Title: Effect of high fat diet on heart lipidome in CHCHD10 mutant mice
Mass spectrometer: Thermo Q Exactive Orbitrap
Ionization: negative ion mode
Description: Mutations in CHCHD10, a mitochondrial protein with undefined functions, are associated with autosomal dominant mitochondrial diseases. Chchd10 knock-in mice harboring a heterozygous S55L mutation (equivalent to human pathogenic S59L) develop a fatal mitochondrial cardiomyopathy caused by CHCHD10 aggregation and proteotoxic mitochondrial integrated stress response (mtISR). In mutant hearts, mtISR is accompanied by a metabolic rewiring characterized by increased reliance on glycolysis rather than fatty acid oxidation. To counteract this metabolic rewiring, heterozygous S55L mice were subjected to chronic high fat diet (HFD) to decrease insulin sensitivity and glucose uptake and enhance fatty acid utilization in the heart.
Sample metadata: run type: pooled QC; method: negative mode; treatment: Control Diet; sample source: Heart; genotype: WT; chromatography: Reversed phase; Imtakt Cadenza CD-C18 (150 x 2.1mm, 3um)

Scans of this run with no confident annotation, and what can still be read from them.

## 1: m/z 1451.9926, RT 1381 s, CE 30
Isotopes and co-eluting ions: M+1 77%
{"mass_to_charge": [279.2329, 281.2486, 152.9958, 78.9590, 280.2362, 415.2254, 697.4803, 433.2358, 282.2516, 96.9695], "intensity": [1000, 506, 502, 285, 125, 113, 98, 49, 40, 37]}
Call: Best ion formula, uncertain: C81H145O17P2-. Estimated probability 0.66.
Fragment ions: 78.9590: O3P-; 152.9958: C3H6O5P-; 279.2329: C18H31O2-; 281.2486: C18H33O2-; 415.2254: C21H36O6P-; 433.2358: C21H38O7P-

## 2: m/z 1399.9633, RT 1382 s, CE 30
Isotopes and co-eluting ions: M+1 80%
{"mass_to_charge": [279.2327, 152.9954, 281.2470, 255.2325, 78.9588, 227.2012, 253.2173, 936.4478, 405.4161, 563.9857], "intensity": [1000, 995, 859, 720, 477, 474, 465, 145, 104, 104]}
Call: Best ion formula, uncertain: C77H141O17P2-. Estimated probability 0.71.
Fragment ions: 78.9588: O3P-; 152.9954: C3H6O5P-; 227.2012: C14H27O2-; 253.2173: C16H29O2-; 255.2325: C16H31O2-; 279.2327: C18H31O2-

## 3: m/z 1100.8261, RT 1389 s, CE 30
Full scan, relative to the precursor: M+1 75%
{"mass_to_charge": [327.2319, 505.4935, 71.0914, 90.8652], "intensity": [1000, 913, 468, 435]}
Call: Best ion formula, uncertain: C65H115NO10P-.

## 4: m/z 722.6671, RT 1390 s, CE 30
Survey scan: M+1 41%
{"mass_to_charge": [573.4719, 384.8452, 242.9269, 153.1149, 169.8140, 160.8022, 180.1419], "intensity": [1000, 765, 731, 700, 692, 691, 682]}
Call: Best ion formula, uncertain: C45H88NO5-. This scan alone may not settle the call. Some main peaks are unassigned, so the spectrum may be mixed.

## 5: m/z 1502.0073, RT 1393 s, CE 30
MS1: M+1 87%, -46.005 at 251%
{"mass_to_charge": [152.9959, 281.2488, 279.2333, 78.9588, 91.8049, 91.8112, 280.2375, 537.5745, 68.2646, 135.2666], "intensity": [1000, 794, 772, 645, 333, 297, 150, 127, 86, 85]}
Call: Best ion formula, uncertain: C85H147O17P2-. Estimated probability 0.55.
Fragment ions: 78.9588: O3P-; 152.9959: C3H6O5P-; 279.2333: C18H31O2-; 281.2488: C18H33O2-

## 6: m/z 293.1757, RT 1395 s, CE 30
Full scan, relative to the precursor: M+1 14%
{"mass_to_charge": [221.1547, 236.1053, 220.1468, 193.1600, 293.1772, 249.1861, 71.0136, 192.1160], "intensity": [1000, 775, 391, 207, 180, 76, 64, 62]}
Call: [M-H]- of C17H26O4; probably CC(C)(C)C1=CC(O)(CCC(=O)O)C=C(C(C)(C)C)C1=O or a near isomer. Class: Prenol lipids. Estimated probability 0.82.
Candidates for C17H26O4 [M-H]-, with the chance of each: CC(C)(C)C1=CC(O)(CCC(=O)O)C=C(C(C)(C)C)C1=O (46%); other (54%)
Fragment ions: 71.0136: C3H3O2-; 193.1600: C13H21O-; 220.1468: C14H20O2-•; 221.1547: C14H21O2- (C3H4O2 lost); 236.1053: C13H16O4-•; 249.1861: C16H25O2- (CO2 lost); 293.1772: C17H25O4- precursor

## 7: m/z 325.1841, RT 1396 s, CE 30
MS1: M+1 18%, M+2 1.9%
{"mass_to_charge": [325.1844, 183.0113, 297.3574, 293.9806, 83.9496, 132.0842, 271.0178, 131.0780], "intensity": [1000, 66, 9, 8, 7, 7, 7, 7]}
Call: C18H29O3S-; most likely C18H30O3S as [M-H]-. No structure assigned. Class: Benzene and substituted derivatives. Estimated probability 0.82.
Candidates for C18H30O3S [M-H]-, with the chance of each: Dodecylbenzenesulfonic acid, CCCCCCCCCCCCc1ccc(S(=O)(=O)O)cc1 (30%); 4-dodecan-3-ylbenzenesulfonic acid, CCCCCCCCCC(CC)c1ccc(S(=O)(=O)O)cc1 (7%); 2-dodecylbenzenesulfonic acid, CCCCCCCCCCCCc1ccccc1S(=O)(=O)O (6%); other (57%)
Fragment ions: 183.0113: C8H7O3S-; 325.1844: C18H29O3S- precursor

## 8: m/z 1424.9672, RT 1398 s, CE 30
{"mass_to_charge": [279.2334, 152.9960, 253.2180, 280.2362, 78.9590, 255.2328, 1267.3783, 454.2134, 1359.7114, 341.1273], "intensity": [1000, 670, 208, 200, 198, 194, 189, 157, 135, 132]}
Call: C79H141O17P2-; most likely C79H142O17P2 as [M-H]-. No structure assigned. Class: Glycerophospholipids. The selected precursor is its M+1 isotope peak. Estimated probability 0.77.

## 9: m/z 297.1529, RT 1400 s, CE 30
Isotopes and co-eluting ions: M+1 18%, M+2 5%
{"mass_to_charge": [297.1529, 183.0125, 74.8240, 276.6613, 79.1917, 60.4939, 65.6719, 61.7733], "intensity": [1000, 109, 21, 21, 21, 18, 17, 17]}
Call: Best ion formula, uncertain: C16H25O3S-. This scan alone may not settle the call.

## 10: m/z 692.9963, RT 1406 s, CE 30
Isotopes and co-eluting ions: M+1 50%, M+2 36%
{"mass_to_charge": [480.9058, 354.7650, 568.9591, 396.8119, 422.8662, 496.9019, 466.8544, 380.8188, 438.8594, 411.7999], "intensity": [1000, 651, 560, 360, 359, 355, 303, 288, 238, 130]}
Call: Reads as inorganic or metal-containing ion. Estimated probability 0.80.

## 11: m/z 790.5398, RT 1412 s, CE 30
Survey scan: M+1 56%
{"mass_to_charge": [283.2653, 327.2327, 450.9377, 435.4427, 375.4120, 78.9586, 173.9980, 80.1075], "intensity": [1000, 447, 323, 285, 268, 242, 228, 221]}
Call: Ion formula C45H77NO8P-; adduct and structure open.

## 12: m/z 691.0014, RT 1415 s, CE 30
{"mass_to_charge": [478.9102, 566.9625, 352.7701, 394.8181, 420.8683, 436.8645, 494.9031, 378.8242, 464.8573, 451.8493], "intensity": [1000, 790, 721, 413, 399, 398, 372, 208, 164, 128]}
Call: Reads as inorganic or metal-containing ion. Estimated probability 0.80.

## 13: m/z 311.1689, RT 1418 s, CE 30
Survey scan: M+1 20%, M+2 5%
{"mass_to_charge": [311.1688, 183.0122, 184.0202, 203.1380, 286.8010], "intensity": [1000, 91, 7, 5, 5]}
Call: Best ion formula, uncertain: C17H27O3S-. Estimated probability 0.53.
Candidates for C17H28O3S [M-H]-, with the chance of each: 4-undecan-3-ylbenzenesulfonic acid, CCCCCCCCC(CC)c1ccc(S(=O)(=O)O)cc1 (27%); 4-undecylbenzenesulfonic acid, CCCCCCCCCCCc1ccc(S(=O)(=O)O)cc1 (5%); other (68%)
Fragment ions: 183.0122: C8H7O3S-; 311.1688: C17H27O3S- precursor

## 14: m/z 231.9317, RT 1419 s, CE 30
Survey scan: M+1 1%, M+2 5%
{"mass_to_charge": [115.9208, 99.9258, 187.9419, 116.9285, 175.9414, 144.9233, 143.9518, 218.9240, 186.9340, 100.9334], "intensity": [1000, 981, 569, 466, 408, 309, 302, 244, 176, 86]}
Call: Reads as inorganic or metal-containing ion. Estimated probability 0.80.

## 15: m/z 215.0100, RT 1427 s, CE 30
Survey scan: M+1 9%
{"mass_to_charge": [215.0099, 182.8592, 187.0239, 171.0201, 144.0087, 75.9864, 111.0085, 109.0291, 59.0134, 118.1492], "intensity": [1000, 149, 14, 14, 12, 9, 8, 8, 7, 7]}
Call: Reads as inorganic or metal-containing ion. Estimated probability 0.80.

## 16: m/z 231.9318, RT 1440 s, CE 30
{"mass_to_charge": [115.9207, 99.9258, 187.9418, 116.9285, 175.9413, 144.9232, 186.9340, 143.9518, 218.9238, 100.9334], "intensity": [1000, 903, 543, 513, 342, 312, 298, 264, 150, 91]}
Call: Reads as inorganic or metal-containing ion. Estimated probability 0.80.

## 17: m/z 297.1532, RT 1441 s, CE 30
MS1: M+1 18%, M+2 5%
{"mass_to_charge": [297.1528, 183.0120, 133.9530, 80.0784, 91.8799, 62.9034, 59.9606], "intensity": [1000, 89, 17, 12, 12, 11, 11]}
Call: Best ion formula, uncertain: C16H25O3S-. Estimated probability 0.53.
Candidates for C16H26O3S [M-H]-, with the chance of each: 4-decan-3-ylbenzenesulfonic acid, CCCCCCCC(CC)c1ccc(S(=O)(=O)O)cc1 (12%); other (88%)
Fragment ions: 183.0120: C8H7O3S-; 297.1528: C16H25O3S- precursor

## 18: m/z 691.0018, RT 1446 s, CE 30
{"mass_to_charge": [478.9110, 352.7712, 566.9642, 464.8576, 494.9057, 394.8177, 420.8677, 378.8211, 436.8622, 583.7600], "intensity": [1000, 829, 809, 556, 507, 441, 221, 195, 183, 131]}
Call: Reads as inorganic or metal-containing ion. Estimated probability 0.80.

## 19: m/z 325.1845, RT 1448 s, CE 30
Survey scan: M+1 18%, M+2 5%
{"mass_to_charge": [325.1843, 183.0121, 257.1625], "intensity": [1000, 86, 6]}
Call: C18H29O3S-; most likely C18H30O3S as [M-H]-. No structure assigned. Class: Benzene and substituted derivatives. This scan alone may not settle the call. Estimated probability 0.86.
Candidates for C18H30O3S [M-H]-, with the chance of each: Dodecylbenzenesulfonic acid, CCCCCCCCCCCCc1ccc(S(=O)(=O)O)cc1 (36%); 4-dodecan-3-ylbenzenesulfonic acid, CCCCCCCCCC(CC)c1ccc(S(=O)(=O)O)cc1 (10%); 2-dodecylbenzenesulfonic acid, CCCCCCCCCCCCc1ccccc1S(=O)(=O)O (3%); 3-dodecylbenzenesulfonic acid, CCCCCCCCCCCCc1cccc(S(=O)(=O)O)c1 (3%); other (48%)
Fragment ions: 183.0121: C8H7O3S-; 325.1843: C18H29O3S- precursor

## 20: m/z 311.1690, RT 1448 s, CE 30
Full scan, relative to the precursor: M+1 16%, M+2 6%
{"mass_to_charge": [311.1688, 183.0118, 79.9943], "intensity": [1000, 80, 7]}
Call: C17H27O3S-; most likely C17H28O3S as [M-H]-. No structure assigned. Class: Benzene and substituted derivatives. This scan alone may not settle the call. Estimated probability 0.81.
Candidates for C17H28O3S [M-H]-, with the chance of each: C11-LAS, CCCCCCC(CCCC)c1ccc(S(=O)(=O)O)cc1 (28%); 4-undecan-3-ylbenzenesulfonic acid, CCCCCCCCC(CC)c1ccc(S(=O)(=O)O)cc1 (13%); 4-undecylbenzenesulfonic acid, CCCCCCCCCCCc1ccc(S(=O)(=O)O)cc1 (6%); other (53%)
Fragment ions: 183.0118: C8H7O3S-; 311.1688: C17H27O3S- precursor

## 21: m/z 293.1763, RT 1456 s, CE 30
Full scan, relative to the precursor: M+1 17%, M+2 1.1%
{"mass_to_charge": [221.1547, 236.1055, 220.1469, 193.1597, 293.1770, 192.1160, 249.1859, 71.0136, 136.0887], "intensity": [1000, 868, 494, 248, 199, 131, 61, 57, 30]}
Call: [M-H]- of C17H26O4; probably CC(C)(C)C1=CC(O)(CCC(=O)O)C=C(C(C)(C)C)C1=O or a near isomer. Class: Prenol lipids. Estimated probability 0.83.
Candidates for C17H26O4 [M-H]-, with the chance of each: CC(C)(C)C1=CC(O)(CCC(=O)O)C=C(C(C)(C)C)C1=O (46%); other (54%)
Fragment ions: 71.0136: C3H3O2-; 192.1160: C12H16O2-•; 193.1597: C13H21O-; 220.1469: C14H20O2-•; 221.1547: C14H21O2- (C3H4O2 lost); 236.1055: C13H16O4-•; 249.1859: C16H25O2- (CO2 lost); 293.1770: C17H25O4- precursor

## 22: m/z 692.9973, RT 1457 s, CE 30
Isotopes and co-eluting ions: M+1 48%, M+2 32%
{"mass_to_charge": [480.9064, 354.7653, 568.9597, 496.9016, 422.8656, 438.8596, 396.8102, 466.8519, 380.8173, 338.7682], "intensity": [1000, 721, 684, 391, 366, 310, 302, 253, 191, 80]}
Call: Reads as inorganic or metal-containing ion. Estimated probability 0.80.

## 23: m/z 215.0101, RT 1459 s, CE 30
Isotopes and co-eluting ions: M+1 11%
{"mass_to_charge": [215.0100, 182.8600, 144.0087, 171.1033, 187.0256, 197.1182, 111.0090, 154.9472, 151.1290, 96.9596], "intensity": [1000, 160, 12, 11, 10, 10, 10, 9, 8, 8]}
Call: Reads as inorganic or metal-containing ion. Estimated probability 0.80.

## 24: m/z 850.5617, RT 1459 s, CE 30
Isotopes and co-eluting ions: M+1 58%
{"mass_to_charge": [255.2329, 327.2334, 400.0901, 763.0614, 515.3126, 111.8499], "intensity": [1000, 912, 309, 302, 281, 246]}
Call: Likely the lipid PC 38:6 (C46H80NO8P, [M+HCOO]-). Estimated probability 0.72.
Fragment ions: 255.2329: C16H31O2-; 327.2334: C22H31O2-

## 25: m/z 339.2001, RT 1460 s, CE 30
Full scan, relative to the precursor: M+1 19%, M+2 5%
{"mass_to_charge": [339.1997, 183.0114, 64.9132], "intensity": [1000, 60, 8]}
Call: Best ion formula, uncertain: C19H31O3S-. This scan alone may not settle the call. Estimated probability 0.70.
Fragment ions: 183.0114: C8H7O3S-; 339.1997: C19H31O3S- precursor

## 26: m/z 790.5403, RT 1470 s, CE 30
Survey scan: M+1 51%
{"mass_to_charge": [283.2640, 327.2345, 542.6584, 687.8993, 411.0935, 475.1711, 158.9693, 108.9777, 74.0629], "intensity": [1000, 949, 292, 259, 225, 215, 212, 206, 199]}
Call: Best ion formula, uncertain: C45H77NO8P-.

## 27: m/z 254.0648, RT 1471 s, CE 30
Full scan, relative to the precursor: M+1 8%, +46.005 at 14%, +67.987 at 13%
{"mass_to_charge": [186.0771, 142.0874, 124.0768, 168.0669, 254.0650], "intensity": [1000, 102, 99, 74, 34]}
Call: Unknown.

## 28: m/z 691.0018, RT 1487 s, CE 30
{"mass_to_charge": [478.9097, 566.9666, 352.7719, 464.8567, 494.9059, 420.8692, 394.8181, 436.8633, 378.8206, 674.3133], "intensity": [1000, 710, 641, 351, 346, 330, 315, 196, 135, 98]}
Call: Reads as inorganic or metal-containing ion. Estimated probability 0.80.

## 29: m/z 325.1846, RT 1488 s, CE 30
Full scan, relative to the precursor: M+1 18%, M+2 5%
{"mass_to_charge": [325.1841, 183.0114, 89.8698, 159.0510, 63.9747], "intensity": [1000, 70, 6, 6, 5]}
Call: Best ion formula, uncertain: C18H29O3S-. Class: Benzene and substituted derivatives. Estimated probability 0.60.
Candidates for C18H30O3S [M-H]-, with the chance of each: Dodecylbenzenesulfonic acid, CCCCCCCCCCCCc1ccc(S(=O)(=O)O)cc1 (30%); 4-dodecan-3-ylbenzenesulfonic acid, CCCCCCCCCC(CC)c1ccc(S(=O)(=O)O)cc1 (8%); other (62%)
Fragment ions: 183.0114: C8H7O3S-; 325.1841: C18H29O3S- precursor

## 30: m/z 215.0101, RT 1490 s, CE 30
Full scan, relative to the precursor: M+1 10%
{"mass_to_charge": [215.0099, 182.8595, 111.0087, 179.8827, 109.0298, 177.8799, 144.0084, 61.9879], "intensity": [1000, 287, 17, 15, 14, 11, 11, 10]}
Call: Reads as inorganic or metal-containing ion. Estimated probability 0.80.

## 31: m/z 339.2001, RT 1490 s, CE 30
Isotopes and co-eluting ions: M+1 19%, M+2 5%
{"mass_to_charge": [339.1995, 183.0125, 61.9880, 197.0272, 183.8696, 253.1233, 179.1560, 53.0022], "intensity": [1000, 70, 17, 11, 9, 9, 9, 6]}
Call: Best ion formula, uncertain: C19H31O3S-. Estimated probability 0.57.
Fragment ions: 183.0125: C8H7O3S-; 197.0272: C9H9O3S-; 339.1995: C19H31O3S- precursor

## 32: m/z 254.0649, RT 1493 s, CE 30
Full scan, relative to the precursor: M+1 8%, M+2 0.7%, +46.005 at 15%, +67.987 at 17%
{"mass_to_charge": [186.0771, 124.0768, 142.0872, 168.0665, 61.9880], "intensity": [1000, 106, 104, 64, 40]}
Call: Unassigned.

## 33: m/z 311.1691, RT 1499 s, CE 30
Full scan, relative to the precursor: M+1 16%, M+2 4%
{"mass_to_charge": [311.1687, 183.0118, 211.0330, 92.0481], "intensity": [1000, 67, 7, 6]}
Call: C17H27O3S-; most likely C17H28O3S as [M-H]-. No structure assigned. This scan alone may not settle the call. Estimated probability 0.75.
Candidates for C17H28O3S [M-H]-, with the chance of each: 4-undecan-3-ylbenzenesulfonic acid, CCCCCCCCC(CC)c1ccc(S(=O)(=O)O)cc1 (24%); C11-LAS, CCCCCCC(CCCC)c1ccc(S(=O)(=O)O)cc1 (7%); 4-undecylbenzenesulfonic acid, CCCCCCCCCCCc1ccc(S(=O)(=O)O)cc1 (5%); other (64%)
Fragment ions: 183.0118: C8H7O3S-; 311.1687: C17H27O3S- precursor

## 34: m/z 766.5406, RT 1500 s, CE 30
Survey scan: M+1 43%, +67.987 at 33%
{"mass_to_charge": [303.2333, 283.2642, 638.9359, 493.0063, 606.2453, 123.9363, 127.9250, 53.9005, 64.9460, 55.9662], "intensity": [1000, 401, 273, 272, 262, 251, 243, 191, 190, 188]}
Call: Best ion formula, uncertain: C43H77NO8P-. This scan alone may not settle the call. Some main peaks are unassigned, so the spectrum may be mixed.
